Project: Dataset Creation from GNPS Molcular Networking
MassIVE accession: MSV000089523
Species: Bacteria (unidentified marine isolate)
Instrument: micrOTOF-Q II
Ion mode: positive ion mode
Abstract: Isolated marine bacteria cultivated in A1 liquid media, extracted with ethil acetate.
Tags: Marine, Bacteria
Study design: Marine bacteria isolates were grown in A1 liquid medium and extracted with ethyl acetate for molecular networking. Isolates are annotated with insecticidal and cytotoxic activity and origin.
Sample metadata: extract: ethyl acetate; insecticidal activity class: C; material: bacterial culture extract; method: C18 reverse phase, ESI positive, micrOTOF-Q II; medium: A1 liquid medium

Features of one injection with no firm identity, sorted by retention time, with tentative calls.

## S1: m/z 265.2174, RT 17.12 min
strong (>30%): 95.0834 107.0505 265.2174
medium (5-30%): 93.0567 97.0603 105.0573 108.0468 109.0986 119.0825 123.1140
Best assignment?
Ion formula probably C17H29O2+. Another ion of the same compound would help confirm this.
Peaks: 265.2174 = C17H29O2+ (precursor); 107.0505 = C7H7O+ (loss of C10H22O); 95.0834 = C7H11+ (loss of C10H18O2)

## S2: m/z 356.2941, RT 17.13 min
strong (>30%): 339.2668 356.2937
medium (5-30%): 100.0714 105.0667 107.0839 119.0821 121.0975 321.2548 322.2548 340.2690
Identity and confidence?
Ion formula probably C24H38NO+.
Peaks: 356.2937 = C24H38NO+ (precursor); 339.2668 = C24H35O+ (loss of NH3); 322.2548 = C23H32N+ (loss of CH6O); 321.2548 = C24H33+ (loss of H2O + NH3); 107.0839 = C8H11+

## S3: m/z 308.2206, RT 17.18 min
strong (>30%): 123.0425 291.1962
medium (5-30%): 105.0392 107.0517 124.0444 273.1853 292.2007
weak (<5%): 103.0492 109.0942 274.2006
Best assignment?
Ion formula probably C18H30NO3+.
Peaks: 291.1962 = C18H27O3+ (loss of NH3); 273.1853 = C18H25O2+ (loss of H2O + NH3); 123.0425 = C7H7O2+ (loss of C11H23NO)

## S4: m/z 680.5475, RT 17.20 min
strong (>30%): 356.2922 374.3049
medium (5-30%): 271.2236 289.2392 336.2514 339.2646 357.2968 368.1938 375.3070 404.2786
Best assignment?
Candidate ion formulas, none certain: C40H74NO7+ (94% of fragment height). Top candidate: [M+H]+ of C40H73NO7. Under C40H74NO7+: assigned ions: 374.3049 C24H40NO2+, 356.2922 C24H38NO+, 339.2646 C24H35O+, 336.2514 C20H34NO3+, 271.2236 C16H31O3+.

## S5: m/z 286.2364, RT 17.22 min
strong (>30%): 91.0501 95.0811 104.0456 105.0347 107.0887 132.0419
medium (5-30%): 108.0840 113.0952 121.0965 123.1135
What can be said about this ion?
Unassigned.

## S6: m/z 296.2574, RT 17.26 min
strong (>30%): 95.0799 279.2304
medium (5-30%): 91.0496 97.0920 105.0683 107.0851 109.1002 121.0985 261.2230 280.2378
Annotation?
Ion formula probably C18H34NO2+.
Peaks: 279.2304 = C18H31O2+ (loss of NH3); 261.2230 = C18H29O+ (loss of H2O + NH3); 109.1002 = C8H13+ (loss of C10H21NO2); 107.0851 = C8H11+ (loss of C10H23NO2); 105.0683 = C8H9+ (loss of C10H25NO2)

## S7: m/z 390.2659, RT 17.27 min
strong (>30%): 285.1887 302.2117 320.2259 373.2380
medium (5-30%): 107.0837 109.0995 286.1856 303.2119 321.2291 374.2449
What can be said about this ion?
Losses from the precursor: NH3 to 373.2380.

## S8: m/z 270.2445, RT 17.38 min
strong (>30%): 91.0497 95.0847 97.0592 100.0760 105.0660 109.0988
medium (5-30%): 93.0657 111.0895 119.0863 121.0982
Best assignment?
Ion formula probably C16H32NO2+. Some main peaks are unassigned, so the spectrum may be mixed.
